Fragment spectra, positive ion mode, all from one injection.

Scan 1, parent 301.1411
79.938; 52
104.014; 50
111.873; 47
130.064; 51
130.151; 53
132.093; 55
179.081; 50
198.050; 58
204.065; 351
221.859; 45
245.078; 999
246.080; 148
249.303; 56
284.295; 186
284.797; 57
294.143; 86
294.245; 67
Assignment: Neutral losses: C4H8 to 245.078. C16H22NaO4+; most likely C16H22O4 as [M+Na]+. No structure assigned. This scan alone may not settle the call. Retention time: 24.7 min.
Chance of each structure for C16H22O4 [M+Na]+: Diisobutyl phthalate, CC(C)COC(=O)c1ccccc1C(=O)OCC(C)C (16%) | not listed (84%)

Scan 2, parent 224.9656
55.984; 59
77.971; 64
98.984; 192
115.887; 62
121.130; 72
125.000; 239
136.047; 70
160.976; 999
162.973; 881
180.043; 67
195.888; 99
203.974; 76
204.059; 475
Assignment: Likely inorganic or metal-containing ion. Retention time: 25.3 min.

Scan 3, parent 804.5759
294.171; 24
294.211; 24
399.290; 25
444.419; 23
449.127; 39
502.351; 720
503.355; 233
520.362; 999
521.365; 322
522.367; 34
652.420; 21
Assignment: Composition C50H78NO7+; not identified further. Retention time: 32.7 min.

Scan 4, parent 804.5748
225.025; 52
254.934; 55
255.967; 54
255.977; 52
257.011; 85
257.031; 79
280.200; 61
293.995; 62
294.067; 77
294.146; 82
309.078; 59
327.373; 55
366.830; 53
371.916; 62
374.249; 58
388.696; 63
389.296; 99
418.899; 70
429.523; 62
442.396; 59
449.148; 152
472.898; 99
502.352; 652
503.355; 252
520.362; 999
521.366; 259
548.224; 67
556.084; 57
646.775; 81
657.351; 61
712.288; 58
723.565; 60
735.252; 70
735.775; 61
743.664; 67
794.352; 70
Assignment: Tentative composition C50H78NO7+. This scan alone may not settle the call. Retention time: 33.1 min.

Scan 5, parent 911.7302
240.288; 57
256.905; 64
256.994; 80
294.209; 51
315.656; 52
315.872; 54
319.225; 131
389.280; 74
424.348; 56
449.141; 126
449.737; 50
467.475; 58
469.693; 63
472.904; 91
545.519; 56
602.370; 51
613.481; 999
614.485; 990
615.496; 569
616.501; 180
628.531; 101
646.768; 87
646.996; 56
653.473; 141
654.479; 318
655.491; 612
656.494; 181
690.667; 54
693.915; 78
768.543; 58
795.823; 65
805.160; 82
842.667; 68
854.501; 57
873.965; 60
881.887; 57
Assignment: Tentative composition C55H100NaO8+. Retention time: 37.2 min.

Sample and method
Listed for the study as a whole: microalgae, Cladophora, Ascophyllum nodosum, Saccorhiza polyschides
Instrument: LTQ Orbitrap
Extract: ethyl acetate
Material: microalgal culture extract
Strain: CCAP 66-41
Study: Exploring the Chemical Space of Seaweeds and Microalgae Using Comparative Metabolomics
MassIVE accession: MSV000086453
